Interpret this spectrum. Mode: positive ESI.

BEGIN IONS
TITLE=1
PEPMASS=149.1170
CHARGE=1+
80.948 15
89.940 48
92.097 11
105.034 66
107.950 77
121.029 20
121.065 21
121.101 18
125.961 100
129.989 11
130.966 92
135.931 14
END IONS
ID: The ion is C7H17O3+. A better scan would help confirm this. Retention time: 1.7 min.

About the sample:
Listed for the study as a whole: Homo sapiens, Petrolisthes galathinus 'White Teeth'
Mass spectrometer: Q Exactive
Study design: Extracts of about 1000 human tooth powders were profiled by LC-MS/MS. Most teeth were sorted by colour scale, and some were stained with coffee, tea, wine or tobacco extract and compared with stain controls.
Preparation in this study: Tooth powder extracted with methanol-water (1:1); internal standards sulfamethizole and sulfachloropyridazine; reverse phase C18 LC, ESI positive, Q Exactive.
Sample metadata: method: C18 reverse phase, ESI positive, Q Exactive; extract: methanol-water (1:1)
Data set: phase2 1000 teeth
Keywords: Teeth, Stains
